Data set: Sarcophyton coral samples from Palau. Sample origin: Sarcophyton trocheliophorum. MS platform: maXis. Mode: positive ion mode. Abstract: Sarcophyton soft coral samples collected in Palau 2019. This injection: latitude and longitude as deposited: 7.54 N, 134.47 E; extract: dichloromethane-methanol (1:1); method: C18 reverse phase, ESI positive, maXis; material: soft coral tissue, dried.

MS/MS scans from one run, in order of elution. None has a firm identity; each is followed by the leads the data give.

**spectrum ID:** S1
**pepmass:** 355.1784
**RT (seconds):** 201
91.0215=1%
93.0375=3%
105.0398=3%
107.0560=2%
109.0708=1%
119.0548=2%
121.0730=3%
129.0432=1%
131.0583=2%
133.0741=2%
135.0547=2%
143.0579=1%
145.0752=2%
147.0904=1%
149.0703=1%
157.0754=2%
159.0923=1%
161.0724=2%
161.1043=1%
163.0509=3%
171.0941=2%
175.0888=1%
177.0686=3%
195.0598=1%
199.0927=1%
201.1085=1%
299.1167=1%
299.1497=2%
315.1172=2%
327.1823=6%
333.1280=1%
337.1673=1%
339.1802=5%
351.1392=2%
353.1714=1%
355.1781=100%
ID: Neutral losses: H2O to 337.1673, CO to 327.1823. Formula: undetermined. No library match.

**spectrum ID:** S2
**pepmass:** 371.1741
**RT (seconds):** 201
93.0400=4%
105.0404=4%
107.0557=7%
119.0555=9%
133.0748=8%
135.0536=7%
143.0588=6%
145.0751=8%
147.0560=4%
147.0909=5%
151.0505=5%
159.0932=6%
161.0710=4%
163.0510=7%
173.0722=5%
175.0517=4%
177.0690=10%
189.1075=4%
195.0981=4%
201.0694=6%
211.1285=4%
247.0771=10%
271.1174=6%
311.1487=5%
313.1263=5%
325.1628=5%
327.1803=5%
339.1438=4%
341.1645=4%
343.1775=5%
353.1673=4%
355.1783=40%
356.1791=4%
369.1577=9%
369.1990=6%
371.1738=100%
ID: Neutral losses: CO to 343.1775. Formula: undetermined. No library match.

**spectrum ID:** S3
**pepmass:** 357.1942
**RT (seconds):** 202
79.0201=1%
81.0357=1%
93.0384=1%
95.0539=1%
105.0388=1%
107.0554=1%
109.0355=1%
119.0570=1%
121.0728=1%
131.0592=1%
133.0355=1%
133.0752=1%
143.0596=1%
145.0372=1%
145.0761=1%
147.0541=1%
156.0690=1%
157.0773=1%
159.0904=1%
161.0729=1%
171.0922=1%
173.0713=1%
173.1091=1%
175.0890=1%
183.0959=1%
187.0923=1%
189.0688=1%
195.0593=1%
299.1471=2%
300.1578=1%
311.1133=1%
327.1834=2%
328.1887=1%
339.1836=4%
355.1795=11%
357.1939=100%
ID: Neutral losses: H2O to 339.1836, CH2O to 327.1834. Formula candidates: C17H30N2O4P+, score 0.74. If right, neutral C17H29N2O4P, [M+H]+. If C17H30N2O4P+: assigned ions: 339.1836 C17H28N2O3P+, 327.1834 C16H28N2O3P+, 173.0713 C10H9N2O+, 171.0922 C11H11N2+. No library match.

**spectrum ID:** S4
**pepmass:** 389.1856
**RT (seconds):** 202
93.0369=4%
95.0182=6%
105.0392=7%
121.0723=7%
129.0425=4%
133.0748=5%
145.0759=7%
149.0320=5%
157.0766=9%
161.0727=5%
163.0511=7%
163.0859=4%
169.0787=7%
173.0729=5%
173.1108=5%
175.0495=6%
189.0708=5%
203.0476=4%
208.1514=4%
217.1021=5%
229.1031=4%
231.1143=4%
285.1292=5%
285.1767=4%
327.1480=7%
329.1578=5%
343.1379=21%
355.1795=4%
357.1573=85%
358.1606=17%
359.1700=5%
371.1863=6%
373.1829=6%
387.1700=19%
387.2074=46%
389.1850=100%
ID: Formula: undetermined. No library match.

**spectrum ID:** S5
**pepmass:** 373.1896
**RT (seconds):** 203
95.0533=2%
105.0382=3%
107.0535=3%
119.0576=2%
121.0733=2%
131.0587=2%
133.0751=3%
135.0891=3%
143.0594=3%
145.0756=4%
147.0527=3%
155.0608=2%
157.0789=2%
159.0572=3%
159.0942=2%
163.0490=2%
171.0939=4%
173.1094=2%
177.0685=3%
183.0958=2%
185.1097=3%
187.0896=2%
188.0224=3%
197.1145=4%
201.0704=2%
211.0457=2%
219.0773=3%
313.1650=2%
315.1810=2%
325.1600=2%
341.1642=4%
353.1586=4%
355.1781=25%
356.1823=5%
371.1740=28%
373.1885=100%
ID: Neutral losses: H2O to 355.1781. By mass alone: 155.0608 C10H7N2+. Formula candidates: C17H30N2O5P+, score 0.13. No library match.

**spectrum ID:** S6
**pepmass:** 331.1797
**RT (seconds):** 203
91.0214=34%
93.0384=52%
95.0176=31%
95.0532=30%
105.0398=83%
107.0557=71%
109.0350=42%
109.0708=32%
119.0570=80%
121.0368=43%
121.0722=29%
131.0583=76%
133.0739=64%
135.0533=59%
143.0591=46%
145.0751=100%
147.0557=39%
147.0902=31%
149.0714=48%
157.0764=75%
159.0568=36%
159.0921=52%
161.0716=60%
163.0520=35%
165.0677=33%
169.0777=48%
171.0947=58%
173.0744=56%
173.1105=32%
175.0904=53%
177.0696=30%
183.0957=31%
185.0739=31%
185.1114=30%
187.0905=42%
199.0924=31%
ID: Formula: undetermined. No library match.

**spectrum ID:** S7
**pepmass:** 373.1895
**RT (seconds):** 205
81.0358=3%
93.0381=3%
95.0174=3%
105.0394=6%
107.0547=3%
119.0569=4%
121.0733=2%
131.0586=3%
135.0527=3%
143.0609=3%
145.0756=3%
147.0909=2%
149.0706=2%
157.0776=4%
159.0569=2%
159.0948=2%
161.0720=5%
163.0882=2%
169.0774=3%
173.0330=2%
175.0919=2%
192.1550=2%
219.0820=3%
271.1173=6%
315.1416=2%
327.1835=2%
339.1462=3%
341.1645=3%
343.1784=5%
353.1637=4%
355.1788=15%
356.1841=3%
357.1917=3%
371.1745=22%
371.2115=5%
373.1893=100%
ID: Neutral losses: H2O to 355.1788, CH2O to 343.1784, CH2O2 to 327.1835. Formula: undetermined. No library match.

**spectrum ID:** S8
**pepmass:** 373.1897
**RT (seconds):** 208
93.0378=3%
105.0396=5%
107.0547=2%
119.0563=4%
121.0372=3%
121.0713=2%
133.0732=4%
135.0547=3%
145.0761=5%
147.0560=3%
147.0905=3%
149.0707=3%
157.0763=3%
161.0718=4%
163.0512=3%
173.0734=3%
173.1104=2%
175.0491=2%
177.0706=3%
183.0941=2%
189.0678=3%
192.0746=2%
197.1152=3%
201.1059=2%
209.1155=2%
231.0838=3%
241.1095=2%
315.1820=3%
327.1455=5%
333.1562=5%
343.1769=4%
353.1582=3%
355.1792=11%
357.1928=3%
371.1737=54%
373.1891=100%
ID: Neutral losses: H2O to 355.1792. Formula candidates: C17H30N2O5P+, score 0.08. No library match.

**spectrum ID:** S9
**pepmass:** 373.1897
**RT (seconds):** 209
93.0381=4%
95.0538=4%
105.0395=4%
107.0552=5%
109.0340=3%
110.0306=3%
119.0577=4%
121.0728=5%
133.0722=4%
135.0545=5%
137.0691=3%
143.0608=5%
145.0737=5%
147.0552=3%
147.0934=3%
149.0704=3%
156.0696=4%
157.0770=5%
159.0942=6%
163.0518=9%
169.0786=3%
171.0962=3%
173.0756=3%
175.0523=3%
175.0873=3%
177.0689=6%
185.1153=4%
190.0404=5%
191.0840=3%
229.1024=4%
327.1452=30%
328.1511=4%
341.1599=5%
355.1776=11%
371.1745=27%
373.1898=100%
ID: Neutral losses: H2O to 355.1776. Formula: undetermined. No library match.

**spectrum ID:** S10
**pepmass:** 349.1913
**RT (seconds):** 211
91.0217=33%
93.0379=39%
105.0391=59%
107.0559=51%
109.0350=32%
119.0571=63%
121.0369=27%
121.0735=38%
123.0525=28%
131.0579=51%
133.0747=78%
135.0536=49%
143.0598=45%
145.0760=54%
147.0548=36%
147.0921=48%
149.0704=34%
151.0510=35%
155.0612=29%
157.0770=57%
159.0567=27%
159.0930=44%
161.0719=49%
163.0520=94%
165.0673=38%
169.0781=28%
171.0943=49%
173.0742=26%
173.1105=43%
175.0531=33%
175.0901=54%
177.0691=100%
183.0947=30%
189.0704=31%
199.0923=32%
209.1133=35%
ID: Formula: undetermined. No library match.

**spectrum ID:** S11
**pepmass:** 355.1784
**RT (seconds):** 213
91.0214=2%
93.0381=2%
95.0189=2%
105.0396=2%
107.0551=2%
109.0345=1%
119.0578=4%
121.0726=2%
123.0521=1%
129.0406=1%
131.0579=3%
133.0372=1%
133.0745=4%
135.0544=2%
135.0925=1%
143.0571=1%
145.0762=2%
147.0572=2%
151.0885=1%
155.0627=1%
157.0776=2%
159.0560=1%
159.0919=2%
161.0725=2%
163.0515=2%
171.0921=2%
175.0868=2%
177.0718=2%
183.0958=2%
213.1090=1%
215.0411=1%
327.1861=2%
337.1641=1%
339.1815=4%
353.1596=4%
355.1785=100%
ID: By mass alone: 171.0921 C11H11N2+. Formula: undetermined. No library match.

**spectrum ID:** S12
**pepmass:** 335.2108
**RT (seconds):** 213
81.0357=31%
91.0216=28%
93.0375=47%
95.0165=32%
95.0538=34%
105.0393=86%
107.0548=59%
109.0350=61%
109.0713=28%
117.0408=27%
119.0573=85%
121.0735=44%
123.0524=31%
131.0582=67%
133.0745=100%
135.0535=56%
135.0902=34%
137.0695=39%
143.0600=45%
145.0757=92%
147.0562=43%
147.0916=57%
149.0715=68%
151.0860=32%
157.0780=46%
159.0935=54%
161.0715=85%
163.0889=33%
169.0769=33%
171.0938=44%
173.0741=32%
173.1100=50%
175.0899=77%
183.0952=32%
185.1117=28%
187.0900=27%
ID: Formula: undetermined. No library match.

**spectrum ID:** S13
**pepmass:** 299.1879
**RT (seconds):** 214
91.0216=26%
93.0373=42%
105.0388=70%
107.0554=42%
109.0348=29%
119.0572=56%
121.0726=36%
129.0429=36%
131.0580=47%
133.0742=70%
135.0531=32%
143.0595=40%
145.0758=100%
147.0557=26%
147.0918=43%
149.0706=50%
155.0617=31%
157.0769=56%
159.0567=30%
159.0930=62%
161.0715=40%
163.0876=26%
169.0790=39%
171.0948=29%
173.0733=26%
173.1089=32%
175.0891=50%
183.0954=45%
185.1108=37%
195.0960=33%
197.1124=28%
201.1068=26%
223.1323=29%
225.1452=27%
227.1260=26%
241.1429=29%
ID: Formula: undetermined. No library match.

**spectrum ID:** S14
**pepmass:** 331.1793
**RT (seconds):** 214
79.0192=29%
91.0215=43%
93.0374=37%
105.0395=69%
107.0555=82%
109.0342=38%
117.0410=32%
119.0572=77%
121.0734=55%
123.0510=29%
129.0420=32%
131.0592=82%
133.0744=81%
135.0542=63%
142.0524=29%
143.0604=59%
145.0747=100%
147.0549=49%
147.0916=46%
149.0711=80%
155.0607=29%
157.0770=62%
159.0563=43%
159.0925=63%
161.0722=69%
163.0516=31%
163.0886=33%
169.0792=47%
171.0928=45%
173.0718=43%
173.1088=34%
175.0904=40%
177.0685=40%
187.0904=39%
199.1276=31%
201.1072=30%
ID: By mass alone: 155.0607 C10H7N2+. Formula: undetermined. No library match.

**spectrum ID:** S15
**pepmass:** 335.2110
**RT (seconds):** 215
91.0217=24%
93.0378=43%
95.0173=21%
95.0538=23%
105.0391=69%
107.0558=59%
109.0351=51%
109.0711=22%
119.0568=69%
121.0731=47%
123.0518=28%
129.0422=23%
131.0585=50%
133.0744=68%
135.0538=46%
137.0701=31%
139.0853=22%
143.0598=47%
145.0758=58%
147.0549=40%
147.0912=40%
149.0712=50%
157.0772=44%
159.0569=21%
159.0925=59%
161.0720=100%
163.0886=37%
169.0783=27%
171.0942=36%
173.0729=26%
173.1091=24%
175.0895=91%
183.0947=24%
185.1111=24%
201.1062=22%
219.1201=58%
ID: Formula: undetermined. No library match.

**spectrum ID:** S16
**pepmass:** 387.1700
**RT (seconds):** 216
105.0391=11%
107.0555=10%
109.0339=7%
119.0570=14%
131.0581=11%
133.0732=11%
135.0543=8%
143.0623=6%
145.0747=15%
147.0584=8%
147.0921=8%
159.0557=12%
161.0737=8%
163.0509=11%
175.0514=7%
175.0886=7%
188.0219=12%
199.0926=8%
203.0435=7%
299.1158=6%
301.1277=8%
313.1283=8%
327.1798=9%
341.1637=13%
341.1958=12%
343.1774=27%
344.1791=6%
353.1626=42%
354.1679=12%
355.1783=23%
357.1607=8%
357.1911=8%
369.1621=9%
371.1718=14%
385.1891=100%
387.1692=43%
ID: Neutral losses: CH2O2 to 341.1637. Formula: undetermined. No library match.
